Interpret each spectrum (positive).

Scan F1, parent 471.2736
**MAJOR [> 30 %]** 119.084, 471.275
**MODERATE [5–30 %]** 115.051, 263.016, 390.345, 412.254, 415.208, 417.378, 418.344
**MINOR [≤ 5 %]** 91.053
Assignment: Neutral losses: C4H8 to 415.208. Best ion formula, uncertain: C28H39O6+. This ion alone may not settle the call. Observed at 1.3 min.

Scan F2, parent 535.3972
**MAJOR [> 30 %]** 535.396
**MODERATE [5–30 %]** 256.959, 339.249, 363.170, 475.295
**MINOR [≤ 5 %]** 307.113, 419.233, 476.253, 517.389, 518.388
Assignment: Best ion formula, uncertain: C30H56NaO6+. This ion alone may not settle the call. Observed at 1.3 min.

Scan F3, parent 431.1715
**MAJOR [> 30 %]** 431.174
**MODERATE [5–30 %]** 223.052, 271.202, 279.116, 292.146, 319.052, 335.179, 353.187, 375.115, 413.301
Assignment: Not annotated. Observed at 1.4 min.

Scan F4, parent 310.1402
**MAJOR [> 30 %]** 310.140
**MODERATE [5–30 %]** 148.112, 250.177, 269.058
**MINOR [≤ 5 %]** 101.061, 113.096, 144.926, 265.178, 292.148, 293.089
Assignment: [M+H]+ of C17H18F3NO; best candidate, uncertain: Fluoxetine, CNCCC(Oc1ccc(C(F)(F)F)cc1)c1ccccc1. Observed at 0.5 min.

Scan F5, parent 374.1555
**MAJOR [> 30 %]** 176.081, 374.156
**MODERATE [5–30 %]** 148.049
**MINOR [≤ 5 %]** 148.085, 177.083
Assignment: [M+H]+ of C19H22ClN5O, probably Trazodone, O=c1n(CCCN2CCN(c3cccc(Cl)c3)CC2)nc2ccccn12. What was isolated is the M+2 isotope of that ion. Observed at 0.6 min.

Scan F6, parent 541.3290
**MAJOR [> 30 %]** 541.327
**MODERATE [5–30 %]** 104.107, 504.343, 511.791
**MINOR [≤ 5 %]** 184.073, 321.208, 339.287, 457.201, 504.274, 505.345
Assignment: Small ions: 104.107 C5H14NO+. Often a marker: 104.107 (choline); isomers are possible. Observed at 1.8 min.

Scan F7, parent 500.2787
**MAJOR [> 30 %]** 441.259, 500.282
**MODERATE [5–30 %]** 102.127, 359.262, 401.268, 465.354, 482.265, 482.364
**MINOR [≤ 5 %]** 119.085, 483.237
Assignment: Neutral losses: H2O to 482.265. Small ions: 119.085 C9H11+, 102.127 C6H16N+. Observed at 1.2 min.

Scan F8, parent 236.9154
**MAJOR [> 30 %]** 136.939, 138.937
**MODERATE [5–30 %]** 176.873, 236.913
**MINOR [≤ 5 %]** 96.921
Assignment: Likely inorganic or metal-containing ion. Observed at 0.5 min.

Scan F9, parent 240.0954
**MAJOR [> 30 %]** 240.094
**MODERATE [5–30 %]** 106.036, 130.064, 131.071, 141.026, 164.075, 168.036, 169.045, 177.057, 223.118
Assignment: Unknown. Observed at 0.5 min.

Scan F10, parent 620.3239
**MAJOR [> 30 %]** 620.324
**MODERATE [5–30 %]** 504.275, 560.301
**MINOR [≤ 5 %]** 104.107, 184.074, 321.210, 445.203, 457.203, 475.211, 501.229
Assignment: Neutral losses: C2H4O2 to 560.301. Small ions: 104.107 C5H14NO+. Often a marker: 104.107 (choline); isomers are possible. Observed at 1.8 min.

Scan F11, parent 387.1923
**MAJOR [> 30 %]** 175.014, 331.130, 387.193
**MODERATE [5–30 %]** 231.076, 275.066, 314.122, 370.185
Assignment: Neutral losses: C4H8 to 331.130. Best ion formula, uncertain: C21H27N2O5+. This scan alone may not settle the call. Observed at 0.8 min.

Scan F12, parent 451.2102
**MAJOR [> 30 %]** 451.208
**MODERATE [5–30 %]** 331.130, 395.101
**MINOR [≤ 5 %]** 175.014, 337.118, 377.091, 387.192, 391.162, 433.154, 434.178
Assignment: Neutral losses: CH2O2 + H2O to 387.192. Best ion formula, uncertain: C25H32NaO6+. This ion alone may not settle the call. Observed at 0.9 min.

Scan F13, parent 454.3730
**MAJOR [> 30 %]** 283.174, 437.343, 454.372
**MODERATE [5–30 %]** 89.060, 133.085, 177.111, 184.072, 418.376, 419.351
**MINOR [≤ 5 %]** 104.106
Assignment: Neutral losses: NH3 to 437.343. [M+NH4]+ of C23H48O7; a weak lead is CCCCCCCCCCCOCCOCCOCCOCCOCCOCCO or something close to it. Likely class: Organooxygen compounds. Observed at 1.4 min.
Chance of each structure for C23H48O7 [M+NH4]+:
- CCCCCCCCCCCOCCOCCOCCOCCOCCOCCO: 0.39
- CCCCCCCCCC(C)OCCOCCOCCOCCOCCOCCO (in silico): 0.03
- other: 0.58

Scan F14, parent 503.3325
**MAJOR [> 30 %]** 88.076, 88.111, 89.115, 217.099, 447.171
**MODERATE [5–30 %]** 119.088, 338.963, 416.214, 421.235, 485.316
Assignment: Small ions: 88.111 C5H14N+, 88.076 C4H10NO+. Observed at 1.1 min.

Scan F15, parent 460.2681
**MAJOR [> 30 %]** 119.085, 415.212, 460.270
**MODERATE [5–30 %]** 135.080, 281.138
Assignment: Best ion formula, uncertain: C26H38NO6+. Observed at 0.6 min.

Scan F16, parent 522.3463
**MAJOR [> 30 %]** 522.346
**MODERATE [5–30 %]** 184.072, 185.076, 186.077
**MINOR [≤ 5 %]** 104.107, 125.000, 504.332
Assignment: Neutral losses: H2O to 504.332. Probably LPC 18:2, C26H50NO7P, as [M+H]+. What was isolated is the M+2 isotope of that ion. Observed at 1.2 min.

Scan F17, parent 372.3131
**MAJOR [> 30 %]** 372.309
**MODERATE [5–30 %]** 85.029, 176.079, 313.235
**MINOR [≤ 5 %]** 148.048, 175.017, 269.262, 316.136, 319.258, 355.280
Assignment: Best ion formula, uncertain: C21H42NO4+. Likely class: Fatty Acyls. Observed at 1.0 min.

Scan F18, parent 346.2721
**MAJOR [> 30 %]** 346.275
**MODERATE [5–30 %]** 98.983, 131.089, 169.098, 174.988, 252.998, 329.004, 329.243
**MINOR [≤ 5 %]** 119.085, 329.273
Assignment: Neutral losses: NH3 to 329.243. Best ion formula, uncertain: C22H36NO2+. This scan alone may not settle the call. Observed at 1.6 min.

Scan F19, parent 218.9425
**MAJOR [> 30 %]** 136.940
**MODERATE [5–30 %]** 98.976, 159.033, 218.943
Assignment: Likely inorganic or metal-containing ion. Observed at 0.5 min.

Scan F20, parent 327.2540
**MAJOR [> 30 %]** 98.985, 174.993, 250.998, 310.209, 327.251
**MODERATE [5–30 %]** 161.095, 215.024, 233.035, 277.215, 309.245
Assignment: Best ion formula, uncertain: C19H35O4+. This spectrum alone may not be enough to confirm it. Observed at 1.1 min.

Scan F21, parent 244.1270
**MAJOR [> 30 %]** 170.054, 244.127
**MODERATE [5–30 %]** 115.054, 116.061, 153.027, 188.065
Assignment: Neutral losses: C4H8 to 188.065. Best ion formula, uncertain: C13H21ClNO+. What was isolated is the M+2 isotope of that ion. Observed at 0.5 min.

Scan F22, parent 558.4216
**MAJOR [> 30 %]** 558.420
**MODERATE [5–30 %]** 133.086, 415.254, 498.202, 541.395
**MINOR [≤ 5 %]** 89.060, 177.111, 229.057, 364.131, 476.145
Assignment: Neutral losses: NH3 to 541.395. Best ion formula, uncertain: C27H60NO10+. Observed at 0.8 min.

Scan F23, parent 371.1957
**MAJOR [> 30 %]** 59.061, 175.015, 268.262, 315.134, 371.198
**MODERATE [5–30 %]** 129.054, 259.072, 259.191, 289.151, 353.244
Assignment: Neutral losses: C4H8 to 315.134. Small ions: 59.061 C2H7N2+. Observed at 1.1 min.

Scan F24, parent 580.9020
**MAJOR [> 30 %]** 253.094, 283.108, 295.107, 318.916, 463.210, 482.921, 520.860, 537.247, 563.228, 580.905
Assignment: Likely inorganic or metal-containing ion. This scan alone may not settle the call. Observed at 0.5 min.

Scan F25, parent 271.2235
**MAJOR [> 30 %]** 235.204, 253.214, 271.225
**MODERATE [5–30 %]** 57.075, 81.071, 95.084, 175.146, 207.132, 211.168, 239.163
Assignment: Unassigned. Observed at 0.7 min.

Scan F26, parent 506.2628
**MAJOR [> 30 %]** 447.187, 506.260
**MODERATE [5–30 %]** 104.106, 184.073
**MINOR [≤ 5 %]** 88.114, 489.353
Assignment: Neutral losses: C3H9N to 447.187. Probably LPC 14:0, C22H46NO7P, as [M+K]+. Observed at 1.2 min.

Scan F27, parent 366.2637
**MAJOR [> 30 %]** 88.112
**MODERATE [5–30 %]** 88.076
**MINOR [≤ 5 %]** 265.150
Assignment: Best ion formula, uncertain: C21H36NO4+. Observed at 1.2 min.

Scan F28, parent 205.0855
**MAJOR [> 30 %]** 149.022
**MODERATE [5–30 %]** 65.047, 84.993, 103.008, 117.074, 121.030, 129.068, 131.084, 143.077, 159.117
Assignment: Neutral losses: C4H8 to 149.022. Likely formula C12H12O3 ([M+H]+, ion C12H13O3+). Likely class: Benzene and substituted derivatives. Observed at 1.6 min.
Chance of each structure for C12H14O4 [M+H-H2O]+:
- Monobutyl phthalate, CCCCOC(=O)c1ccccc1C(=O)O: 0.14
- other: 0.86

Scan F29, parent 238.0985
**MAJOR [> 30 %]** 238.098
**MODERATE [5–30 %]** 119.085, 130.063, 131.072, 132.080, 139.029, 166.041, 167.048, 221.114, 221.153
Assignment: Best ion formula, uncertain: C13H17ClNO+. This ion alone may not settle the call. Observed at 0.5 min.

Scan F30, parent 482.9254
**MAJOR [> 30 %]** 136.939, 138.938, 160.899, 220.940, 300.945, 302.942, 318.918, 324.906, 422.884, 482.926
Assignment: Likely inorganic or metal-containing ion. Observed at 0.5 min.

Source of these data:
Organism: Homo sapiens
Preparation in this study: Serum lipid extraction.
Sample metadata: clinical group: secondary progressive multiple sclerosis; method: LC-QTOF positive mode; material: serum
Study: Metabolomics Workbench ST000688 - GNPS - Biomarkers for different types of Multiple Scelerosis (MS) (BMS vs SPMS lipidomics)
